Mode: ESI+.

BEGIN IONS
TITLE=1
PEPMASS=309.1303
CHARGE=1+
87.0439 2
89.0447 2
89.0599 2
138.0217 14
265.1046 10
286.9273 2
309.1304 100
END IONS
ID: Tentative composition C14H22NaO6+. tR 188 s.

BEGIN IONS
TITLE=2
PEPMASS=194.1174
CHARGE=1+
58.0656 20 C3H8N+ (C8H8O2 lost)
70.9421 3
71.9521 14
85.0649 3 C5H9O+ (C6H7NO lost)
107.0493 3 C7H7O+ (C4H9NO lost)
109.9586 5
111.9683 23
112.9784 7
129.9788 6
130.9889 5
135.0439 63 C8H7O2+ (C3H9N lost)
135.1169 4 C10H15+ (CHNO2 lost)
137.0960 3 C9H13O+ (C2H3NO lost)
152.9949 4
194.1173 100 precursor
END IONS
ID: Ion C11H16NO2+, likely [M]+ of C11H16NO2; structure open. Estimated probability 0.78. tR 195 s.
Chance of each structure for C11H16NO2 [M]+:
- (4-carboxyphenyl)methyl-trimethylazanium, C[N+](C)(C)Cc1ccc(C(=O)O)cc1: 48%
- (3-carboxyphenyl)methyl-trimethylazanium, C[N+](C)(C)Cc1cccc(C(=O)O)c1: 3%
- none of these: 49%

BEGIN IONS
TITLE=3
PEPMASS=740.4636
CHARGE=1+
87.0441 21 C4H7O2+
89.0597 100 C4H9O2+ from *CCOCCO
131.0701 4 C6H11O3+
133.0858 53 C6H13O3+ from *CCOCCOCCO
177.1120 12 C8H17O4+ from *CCOCCOCCOCCO
END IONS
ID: [M+NH4]+ of C32H66O17, probably HO-PEG16-OH, OCCOCCOCCOCCOCCOCCOCCOCCOCCOCCOCCOCCOCCOCCOCCOCCO. Estimated probability 0.84. tR 196 s.
Chance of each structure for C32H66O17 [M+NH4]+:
- HO-PEG16-OH, OCCOCCOCCOCCOCCOCCOCCOCCOCCOCCOCCOCCOCCOCCOCCOCCO: 84%
- none of these: 16%

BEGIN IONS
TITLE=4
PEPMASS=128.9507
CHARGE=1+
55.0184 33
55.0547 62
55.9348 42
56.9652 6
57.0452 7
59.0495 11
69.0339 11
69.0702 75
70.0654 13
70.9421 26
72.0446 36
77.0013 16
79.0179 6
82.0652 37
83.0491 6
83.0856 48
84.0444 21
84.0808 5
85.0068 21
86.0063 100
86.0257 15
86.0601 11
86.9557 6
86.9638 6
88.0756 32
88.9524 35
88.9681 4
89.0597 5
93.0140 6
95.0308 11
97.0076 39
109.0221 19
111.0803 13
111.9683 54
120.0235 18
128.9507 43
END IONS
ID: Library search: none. Formula: undetermined. tR 190 s.

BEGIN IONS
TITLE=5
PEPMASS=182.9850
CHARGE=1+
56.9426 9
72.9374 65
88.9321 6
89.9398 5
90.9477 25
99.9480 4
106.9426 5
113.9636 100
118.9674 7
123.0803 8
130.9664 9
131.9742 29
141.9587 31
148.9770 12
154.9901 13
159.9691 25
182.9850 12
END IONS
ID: Likely inorganic or metal-containing ion. Estimated probability 0.80. tR 186 s.

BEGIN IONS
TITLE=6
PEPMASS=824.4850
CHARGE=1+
69.0339 12 C4H5O+
73.0286 6 C3H5O2+
83.0494 5 C5H7O+
87.0441 36 C4H7O2+
89.0597 100 C4H9O2+
99.0439 22 C5H7O2+
107.0699 4 C4H11O3+
111.0442 13 C6H7O2+
117.0908 4 C6H13O2+
125.0595 5 C7H9O2+
131.0701 6 C6H11O3+
133.0858 62 C6H13O3+
155.0700 12 C8H11O3+
177.1121 12 C8H17O4+
END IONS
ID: Tentative composition C36H74NO19+. Estimated probability 0.59. tR 198 s.
Chance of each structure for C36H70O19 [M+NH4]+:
- OCCOCCOCCOCCOCCOCCOCCOCCOC1COC2C(OCCOCCOCCOCCOCCOCCOCCO)COC12 (in silico): 9%
- OCCOCCOCCOCCOCCOCCOCCOCCOCCOC1COC2C(OCCOCCOCCOCCOCCOCCO)COC12 (in silico): 3%
- none of these: 88%

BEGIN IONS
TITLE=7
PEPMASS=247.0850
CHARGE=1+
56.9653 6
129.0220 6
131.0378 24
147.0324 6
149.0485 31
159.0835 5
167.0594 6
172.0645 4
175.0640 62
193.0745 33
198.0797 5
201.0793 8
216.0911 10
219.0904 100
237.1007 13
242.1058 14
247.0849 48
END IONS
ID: Likely calcium adduct ion: CaC9H19O5+. Estimated probability 0.96. tR 182 s.

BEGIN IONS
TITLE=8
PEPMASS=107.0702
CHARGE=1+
59.0496 7 C3H7O+ (CH4O2 lost)
63.0444 12 C2H7O2+ (C2H4O lost)
79.0543 23
80.0497 10
85.0067 9
89.0597 100 C4H9O2+ (H2O lost)
91.0542 27
105.0699 7
END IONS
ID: [M+H]+ of C4H10O3, probably Diethylene glycol, OCCOCCO. A better scan would help confirm this. Estimated probability 0.73. tR 182 s.
Chance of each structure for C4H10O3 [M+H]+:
- Diethylene glycol, OCCOCCO: 73%
- none of these: 27%

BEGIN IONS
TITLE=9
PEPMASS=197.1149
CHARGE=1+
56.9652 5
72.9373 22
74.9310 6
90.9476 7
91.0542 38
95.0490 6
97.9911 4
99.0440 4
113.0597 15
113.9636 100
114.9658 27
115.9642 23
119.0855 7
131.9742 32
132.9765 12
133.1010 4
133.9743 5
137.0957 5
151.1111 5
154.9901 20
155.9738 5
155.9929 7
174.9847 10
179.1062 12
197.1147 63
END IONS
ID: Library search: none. Formula: undetermined. tR 184 s.

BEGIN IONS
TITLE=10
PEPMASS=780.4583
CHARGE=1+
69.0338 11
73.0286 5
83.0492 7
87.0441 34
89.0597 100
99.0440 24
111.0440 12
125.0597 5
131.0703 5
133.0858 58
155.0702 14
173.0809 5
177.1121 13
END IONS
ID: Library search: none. Formula: undetermined. Fragments with one fitting formula: 155.0702 C8H11O3+, 133.0858 C6H13O3+, 131.0703 C6H11O3+, 125.0597 C7H9O2+, 111.0440 C6H7O2+, 99.0440 C5H7O2+, 89.0597 C4H9O2+, 87.0441 C4H7O2+, 83.0492 C5H7O+, 73.0286 C3H5O2+, 69.0338 C4H5O+. tR 193 s.

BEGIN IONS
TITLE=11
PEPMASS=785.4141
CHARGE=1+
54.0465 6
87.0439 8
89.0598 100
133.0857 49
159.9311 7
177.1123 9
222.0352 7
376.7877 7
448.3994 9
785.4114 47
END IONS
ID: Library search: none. Formula: undetermined. Fragments with one fitting formula: 133.0857 C6H13O3+, 89.0598 C4H9O2+, 87.0439 C4H7O2+. tR 194 s.

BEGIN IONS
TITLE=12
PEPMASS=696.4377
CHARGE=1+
87.0441 20 C4H7O2+
89.0597 100 C4H9O2+ from *CCOCCO
131.0700 4 C6H11O3+
133.0858 53 C6H13O3+ from *CCOCCOCCO
177.1122 12 C8H17O4+ from *CCOCCOCCOCCO
END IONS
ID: [M+NH4]+ of C30H62O16, probably HO-PEG15-OH, OCCOCCOCCOCCOCCOCCOCCOCCOCCOCCOCCOCCOCCOCCOCCO. Class: Organooxygen compounds. Estimated probability 0.89. tR 192 s.
Chance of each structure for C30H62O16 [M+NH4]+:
- HO-PEG15-OH, OCCOCCOCCOCCOCCOCCOCCOCCOCCOCCOCCOCCOCCOCCOCCO: 89%
- none of these: 11%

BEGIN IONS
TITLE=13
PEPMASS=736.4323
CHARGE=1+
69.0338 9 C4H5O+
73.0287 4 C3H5O2+
83.0492 5 C5H7O+
87.0441 29 C4H7O2+
89.0597 100 C4H9O2+
99.0440 24 C5H7O2+
111.0440 13 C6H7O2+
117.0909 4 C6H13O2+
125.0597 6 C7H9O2+
129.0545 4 C6H9O3+
131.0702 5 C6H11O3+
133.0858 56 C6H13O3+
155.0703 14 C8H11O3+
177.1123 12 C8H17O4+
END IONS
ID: Ion C32H66NO17+, likely [M+NH4]+ of C32H62O17; structure open. Estimated probability 0.88. tR 190 s.
Chance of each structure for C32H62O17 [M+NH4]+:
- OCCOCCOCCOCCOCCOCCOCCOC1COC2C(OCCOCCOCCOCCOCCOCCO)COC12 (in silico): 12%
- none of these: 88%

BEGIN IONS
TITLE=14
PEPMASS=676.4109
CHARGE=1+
69.0338 10 C4H5O+
83.0494 5 C5H7O+
87.0441 34 C4H7O2+
89.0597 100 C4H9O2+
99.0441 33 C5H7O2+
111.0438 20 C6H7O2+
125.0598 5 C7H9O2+
129.1019 6
131.0705 7 C6H11O3+
133.0859 68 C6H13O3+
155.0703 16 C8H11O3+
177.1126 16 C8H17O4+
END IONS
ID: Tentative composition C30H62NO15+. Estimated probability 0.59. tR 181 s.
Chance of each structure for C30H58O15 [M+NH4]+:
- CCOCCOCCOCCOCCOCCOC1COC2C(OCCOCCOCCOCCOCCOCCO)COC12 (in silico): 12%
- none of these: 88%

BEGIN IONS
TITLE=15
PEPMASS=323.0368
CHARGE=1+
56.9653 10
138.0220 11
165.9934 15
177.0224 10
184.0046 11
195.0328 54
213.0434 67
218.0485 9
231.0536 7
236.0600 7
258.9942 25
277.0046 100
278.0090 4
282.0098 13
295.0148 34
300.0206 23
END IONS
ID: Likely calcium adduct ion: CaC12H15N2O4S+. Estimated probability 0.64. tR 187 s.

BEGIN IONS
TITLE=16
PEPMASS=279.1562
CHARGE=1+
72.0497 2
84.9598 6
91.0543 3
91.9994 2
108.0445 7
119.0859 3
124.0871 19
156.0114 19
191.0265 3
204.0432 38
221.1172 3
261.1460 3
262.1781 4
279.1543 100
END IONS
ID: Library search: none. Formula: undetermined. Fragments with one fitting formula: 124.0871 C6H10N3+. tR 184 s.

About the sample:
Organism or sample type: Mus musculus
Instrument: Q Exactive
This injection: strain: C57BL/6N; method: C18 reverse phase, positive mode, Q Exactive; material: serum; treatment: sleep deprivation; extract: methanol-water (4:1)
Dataset: ONR Primary - plasma
Accession: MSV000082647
